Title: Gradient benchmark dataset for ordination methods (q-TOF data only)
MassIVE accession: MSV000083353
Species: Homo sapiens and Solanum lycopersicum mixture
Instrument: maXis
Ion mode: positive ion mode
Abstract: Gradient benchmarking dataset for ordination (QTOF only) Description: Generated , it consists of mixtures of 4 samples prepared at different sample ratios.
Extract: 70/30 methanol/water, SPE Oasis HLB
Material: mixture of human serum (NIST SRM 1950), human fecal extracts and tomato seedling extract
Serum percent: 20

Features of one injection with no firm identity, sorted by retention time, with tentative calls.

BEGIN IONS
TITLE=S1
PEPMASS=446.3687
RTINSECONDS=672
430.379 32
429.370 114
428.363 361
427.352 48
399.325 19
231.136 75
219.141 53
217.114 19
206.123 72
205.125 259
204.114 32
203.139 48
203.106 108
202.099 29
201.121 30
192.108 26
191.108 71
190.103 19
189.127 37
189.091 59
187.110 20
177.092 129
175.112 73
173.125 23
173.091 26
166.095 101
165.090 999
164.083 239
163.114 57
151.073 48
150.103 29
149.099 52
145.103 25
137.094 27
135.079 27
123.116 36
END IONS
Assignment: Ion formula probably C29H49O3+. The selected precursor is its M+1 isotope peak. Confidence 0.69.

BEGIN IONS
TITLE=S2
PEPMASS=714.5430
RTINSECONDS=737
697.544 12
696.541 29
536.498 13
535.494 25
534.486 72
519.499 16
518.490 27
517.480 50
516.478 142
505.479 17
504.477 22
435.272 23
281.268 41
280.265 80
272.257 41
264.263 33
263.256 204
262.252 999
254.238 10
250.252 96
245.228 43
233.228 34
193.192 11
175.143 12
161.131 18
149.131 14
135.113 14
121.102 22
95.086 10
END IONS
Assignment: Ion C40H76NO9+, likely [M+H]+ of C40H75NO9; structure open. Likely class: Sphingolipids. Confidence 0.99.
Peaks:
534.486: C34H64NO3+ (loss of C6H12O6)
516.478: C34H62NO2+ (loss of C6H14O7)
280.265: C18H34NO+
272.257: C16H34NO2+
262.252: C18H32N+
250.252: C17H32N+
245.228: C18H29+

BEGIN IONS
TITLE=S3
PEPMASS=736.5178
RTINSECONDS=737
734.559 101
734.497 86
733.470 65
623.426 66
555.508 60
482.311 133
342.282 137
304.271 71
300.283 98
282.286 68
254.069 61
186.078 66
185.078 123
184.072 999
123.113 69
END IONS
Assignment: Tentatively the lipid PC 30:1;O2 (C38H74NO10P, [M+H]+). This scan alone may not settle the call. Confidence 0.76.
Peaks:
623.426: C32H64O9P+ (loss of C6H11NO)
342.282: C23H36NO+
254.069: C11H12NO6+
184.072: C5H15NO4P+
